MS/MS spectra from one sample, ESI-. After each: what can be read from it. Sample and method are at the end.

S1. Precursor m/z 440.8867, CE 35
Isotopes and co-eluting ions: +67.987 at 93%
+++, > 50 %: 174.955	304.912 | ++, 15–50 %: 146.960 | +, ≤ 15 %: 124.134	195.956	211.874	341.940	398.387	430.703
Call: Reads as inorganic or metal-containing ion. A better scan would help confirm this. tR 772 s.

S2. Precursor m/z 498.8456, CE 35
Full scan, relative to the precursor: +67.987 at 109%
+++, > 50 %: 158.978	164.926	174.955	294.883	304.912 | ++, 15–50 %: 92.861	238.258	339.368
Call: Reads as inorganic or metal-containing ion. tR 778 s.

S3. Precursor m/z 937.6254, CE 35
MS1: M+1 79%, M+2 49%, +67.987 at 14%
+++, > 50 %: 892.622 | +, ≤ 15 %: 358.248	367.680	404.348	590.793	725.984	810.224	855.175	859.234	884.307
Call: No formula scored well. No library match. tR 778 s.

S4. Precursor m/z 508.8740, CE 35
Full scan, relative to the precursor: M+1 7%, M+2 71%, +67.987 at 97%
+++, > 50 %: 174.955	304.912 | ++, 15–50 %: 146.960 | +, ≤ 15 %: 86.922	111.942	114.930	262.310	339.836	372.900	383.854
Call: Reads as inorganic or metal-containing ion. tR 772 s.

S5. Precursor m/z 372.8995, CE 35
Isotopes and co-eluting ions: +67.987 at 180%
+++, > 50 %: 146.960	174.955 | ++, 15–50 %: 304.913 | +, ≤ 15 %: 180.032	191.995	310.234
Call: Reads as inorganic or metal-containing ion. tR 780 s.

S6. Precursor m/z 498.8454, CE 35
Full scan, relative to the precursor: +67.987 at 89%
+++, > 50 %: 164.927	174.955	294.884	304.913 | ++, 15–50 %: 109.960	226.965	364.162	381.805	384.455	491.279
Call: Reads as inorganic or metal-containing ion. tR 773 s.

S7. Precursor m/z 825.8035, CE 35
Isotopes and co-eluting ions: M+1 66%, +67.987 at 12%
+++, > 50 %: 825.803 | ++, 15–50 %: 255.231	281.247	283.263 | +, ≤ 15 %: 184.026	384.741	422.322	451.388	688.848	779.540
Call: No formula scored well. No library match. tR 775 s.

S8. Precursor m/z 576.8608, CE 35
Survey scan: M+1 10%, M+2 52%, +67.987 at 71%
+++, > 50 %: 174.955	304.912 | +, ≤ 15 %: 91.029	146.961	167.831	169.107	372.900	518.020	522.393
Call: Reads as inorganic or metal-containing ion. tR 774 s.

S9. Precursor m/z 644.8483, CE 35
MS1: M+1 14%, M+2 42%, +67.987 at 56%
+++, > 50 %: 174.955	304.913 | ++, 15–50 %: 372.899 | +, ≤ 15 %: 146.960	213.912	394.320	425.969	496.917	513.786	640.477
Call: Reads as inorganic or metal-containing ion. tR 780 s.

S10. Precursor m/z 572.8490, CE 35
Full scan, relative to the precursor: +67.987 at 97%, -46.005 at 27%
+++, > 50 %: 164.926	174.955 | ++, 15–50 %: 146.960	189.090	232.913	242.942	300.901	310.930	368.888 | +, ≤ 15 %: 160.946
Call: Reads as inorganic or metal-containing ion. tR 774 s.

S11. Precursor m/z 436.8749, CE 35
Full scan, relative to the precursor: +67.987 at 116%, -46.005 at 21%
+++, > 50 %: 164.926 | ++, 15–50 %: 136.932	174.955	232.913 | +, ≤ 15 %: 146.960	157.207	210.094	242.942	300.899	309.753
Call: Reads as inorganic or metal-containing ion. tR 773 s.

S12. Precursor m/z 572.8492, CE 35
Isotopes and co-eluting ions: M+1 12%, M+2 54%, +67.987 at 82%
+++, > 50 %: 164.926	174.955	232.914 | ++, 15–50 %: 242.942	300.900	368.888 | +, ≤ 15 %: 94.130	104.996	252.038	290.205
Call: Reads as inorganic or metal-containing ion. tR 778 s.

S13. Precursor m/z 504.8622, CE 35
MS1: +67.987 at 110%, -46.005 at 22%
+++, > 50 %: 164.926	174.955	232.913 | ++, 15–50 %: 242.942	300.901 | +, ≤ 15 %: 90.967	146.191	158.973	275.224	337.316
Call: Reads as inorganic or metal-containing ion. tR 777 s.

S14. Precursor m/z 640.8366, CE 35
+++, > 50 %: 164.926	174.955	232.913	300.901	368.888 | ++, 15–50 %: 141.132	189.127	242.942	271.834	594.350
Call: Reads as inorganic or metal-containing ion. The spectrum may be mixed. tR 781 s.

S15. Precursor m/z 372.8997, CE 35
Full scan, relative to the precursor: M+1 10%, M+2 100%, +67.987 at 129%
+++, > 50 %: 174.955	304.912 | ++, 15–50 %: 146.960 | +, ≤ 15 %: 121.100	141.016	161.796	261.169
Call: Reads as inorganic or metal-containing ion. tR 773 s.

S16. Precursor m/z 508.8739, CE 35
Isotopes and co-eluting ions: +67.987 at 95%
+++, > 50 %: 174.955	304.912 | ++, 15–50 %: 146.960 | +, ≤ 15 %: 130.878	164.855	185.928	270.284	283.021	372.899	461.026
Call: Reads as inorganic or metal-containing ion. tR 776 s.

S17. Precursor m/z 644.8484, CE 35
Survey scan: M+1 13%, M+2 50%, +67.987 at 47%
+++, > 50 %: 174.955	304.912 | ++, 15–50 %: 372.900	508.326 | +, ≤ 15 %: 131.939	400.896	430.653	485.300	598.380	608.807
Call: Reads as inorganic or metal-containing ion. tR 773 s.

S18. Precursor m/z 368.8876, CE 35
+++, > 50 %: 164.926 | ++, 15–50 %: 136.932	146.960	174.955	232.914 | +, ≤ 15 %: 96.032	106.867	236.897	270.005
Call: Reads as inorganic or metal-containing ion. The spectrum may be mixed. tR 779 s.

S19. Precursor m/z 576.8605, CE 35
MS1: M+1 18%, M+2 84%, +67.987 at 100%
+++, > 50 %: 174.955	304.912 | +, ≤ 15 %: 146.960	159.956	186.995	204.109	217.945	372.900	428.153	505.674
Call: Reads as inorganic or metal-containing ion. tR 781 s.

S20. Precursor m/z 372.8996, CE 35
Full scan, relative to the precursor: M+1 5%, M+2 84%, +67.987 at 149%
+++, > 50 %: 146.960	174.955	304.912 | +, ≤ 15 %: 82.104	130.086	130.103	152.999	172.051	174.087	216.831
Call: Reads as inorganic or metal-containing ion. tR 777 s.

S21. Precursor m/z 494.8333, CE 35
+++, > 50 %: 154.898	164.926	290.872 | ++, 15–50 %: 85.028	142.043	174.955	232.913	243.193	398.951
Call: Reads as inorganic or metal-containing ion. The spectrum may be mixed. tR 772 s.

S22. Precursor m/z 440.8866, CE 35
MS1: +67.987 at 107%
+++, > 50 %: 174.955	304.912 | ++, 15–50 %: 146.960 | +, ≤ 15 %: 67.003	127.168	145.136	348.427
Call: Reads as inorganic or metal-containing ion. A better scan would help confirm this. tR 775 s.

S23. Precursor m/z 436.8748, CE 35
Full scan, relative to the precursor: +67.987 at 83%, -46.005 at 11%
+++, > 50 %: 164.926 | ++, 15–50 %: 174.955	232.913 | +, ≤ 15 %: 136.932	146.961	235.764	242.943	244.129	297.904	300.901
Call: Reads as inorganic or metal-containing ion. tR 780 s.

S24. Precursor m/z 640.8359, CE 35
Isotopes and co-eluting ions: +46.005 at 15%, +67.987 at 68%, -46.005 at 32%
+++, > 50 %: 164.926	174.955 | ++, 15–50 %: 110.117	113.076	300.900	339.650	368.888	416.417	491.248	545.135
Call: Reads as inorganic or metal-containing ion. tR 774 s.

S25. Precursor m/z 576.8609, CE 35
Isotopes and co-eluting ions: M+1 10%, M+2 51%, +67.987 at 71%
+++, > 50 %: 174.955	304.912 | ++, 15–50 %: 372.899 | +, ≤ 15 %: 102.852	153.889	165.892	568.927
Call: Reads as inorganic or metal-containing ion. tR 777 s.

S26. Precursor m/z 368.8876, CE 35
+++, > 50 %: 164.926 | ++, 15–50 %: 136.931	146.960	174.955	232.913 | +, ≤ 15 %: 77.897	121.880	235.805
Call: Reads as inorganic or metal-containing ion. The spectrum may be mixed. tR 776 s.

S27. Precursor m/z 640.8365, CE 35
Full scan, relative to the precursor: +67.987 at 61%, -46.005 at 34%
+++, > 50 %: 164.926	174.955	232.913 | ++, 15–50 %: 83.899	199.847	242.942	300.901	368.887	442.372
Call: Reads as inorganic or metal-containing ion. tR 778 s.

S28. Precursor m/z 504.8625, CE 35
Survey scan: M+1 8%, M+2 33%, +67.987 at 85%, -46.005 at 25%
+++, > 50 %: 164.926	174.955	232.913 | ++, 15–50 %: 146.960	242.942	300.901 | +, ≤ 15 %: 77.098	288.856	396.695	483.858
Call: Reads as inorganic or metal-containing ion. tR 773 s.

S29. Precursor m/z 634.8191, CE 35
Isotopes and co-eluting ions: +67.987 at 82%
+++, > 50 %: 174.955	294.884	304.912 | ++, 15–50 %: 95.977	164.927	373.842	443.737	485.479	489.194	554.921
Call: Reads as inorganic or metal-containing ion. tR 771 s.

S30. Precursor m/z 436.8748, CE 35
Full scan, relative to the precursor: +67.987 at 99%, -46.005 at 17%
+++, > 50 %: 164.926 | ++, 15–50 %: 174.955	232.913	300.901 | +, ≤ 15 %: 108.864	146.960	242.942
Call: Reads as inorganic or metal-containing ion. tR 776 s.

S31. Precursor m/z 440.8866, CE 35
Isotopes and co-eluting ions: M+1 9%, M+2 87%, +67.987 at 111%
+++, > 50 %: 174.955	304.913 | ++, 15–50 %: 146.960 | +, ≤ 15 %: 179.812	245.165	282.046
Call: Reads as inorganic or metal-containing ion. A better scan would help confirm this. tR 779 s.

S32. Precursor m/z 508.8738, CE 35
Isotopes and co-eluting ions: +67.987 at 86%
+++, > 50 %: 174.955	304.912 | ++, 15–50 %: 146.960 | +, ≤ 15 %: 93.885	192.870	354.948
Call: Reads as inorganic or metal-containing ion. tR 779 s.

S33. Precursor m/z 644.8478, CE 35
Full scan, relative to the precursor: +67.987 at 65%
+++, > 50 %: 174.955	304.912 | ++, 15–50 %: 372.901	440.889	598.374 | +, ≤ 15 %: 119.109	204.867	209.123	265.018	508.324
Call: Reads as inorganic or metal-containing ion. tR 777 s.

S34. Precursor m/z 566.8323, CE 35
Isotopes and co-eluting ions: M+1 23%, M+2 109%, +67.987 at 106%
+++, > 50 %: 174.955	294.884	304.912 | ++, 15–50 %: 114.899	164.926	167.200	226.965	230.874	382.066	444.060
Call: Reads as inorganic or metal-containing ion. tR 777 s.

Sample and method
Source: Homo sapiens
MS platform: Obitrap ID-X Tribrid
Run details: material: tibial bone; method: HILIC, negative ESI, metabolomics; clinical group: deceased body donor; time: 219 days post-mortem; decomposition stage: Skeletonised
Dataset: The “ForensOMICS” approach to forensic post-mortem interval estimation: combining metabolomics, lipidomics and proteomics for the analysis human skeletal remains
